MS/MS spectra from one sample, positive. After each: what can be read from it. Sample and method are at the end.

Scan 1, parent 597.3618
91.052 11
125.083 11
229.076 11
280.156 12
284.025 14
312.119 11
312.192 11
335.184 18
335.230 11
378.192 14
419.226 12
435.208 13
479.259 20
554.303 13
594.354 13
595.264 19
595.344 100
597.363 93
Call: The ion is C33H49N4O6+. This scan alone may not settle the call. It comes off at 3.7 min.

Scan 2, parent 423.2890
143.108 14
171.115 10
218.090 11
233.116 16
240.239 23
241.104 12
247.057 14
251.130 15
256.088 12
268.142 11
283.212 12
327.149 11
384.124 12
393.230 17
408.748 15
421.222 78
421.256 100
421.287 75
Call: Ion formula probably C20H43N2O5S+. This scan alone may not settle the call. Much of the strong signal is not assigned to this ion. It comes off at 3.6 min.

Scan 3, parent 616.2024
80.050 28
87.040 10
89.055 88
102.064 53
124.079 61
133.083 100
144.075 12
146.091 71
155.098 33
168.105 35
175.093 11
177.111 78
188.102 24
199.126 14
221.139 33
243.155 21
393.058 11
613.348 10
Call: Fragments with one fitting formula: 102.064 C3H8N3O+, 80.050 C5H6N+. No confident formula. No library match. It comes off at 3.4 min.

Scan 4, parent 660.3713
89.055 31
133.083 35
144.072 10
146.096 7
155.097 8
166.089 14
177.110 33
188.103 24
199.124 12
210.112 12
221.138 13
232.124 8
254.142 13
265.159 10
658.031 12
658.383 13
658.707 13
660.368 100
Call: Fragments with one fitting formula: 146.096 C10H12N+. No confident formula. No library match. It comes off at 3.2 min.

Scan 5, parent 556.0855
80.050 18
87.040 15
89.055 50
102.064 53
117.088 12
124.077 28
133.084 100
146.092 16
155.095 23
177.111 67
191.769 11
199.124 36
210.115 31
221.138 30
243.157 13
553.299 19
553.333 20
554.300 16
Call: Fragments with one fitting formula: 102.064 C3H8N3O+, 80.050 C5H6N+. No confident formula. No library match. It comes off at 3.3 min.

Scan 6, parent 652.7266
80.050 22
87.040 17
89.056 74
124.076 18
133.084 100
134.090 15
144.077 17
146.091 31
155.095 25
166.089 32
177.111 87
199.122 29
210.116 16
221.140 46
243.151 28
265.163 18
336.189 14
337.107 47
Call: Fragments with one fitting formula: 124.076 C7H10NO+, 80.050 C5H6N+. No confident formula. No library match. It comes off at 3.2 min.

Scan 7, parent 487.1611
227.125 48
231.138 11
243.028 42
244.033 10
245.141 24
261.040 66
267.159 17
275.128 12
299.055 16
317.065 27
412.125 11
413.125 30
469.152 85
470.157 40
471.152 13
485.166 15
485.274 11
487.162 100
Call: Neutral losses: H2O to 469.152. Formula candidates: C22H33O8P2+ 0.55; C26H23N4O6+ 0.17. If right, neutral C22H32O8P2, [M+H]+. If C22H33O8P2+: assigned ions: 469.152 C22H31O7P2+, 413.125 C19H27O6P2+, 299.055 C13H17O4P2+, 267.159 C15H23O4+, 243.028 C13H7O5+, 227.125 C12H19O4+. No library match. It comes off at 3.5 min.

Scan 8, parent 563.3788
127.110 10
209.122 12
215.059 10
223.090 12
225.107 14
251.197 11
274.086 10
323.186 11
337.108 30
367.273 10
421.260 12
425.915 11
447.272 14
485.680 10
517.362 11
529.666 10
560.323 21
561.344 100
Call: Ion formula probably C27H56NaO10+. This ion alone may not settle the call. It comes off at 3.7 min.

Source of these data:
Sample origin: Homo sapiens
Instrument: maXis
Clinical group: healthy
Material: skin
Study: DrugMetabolism
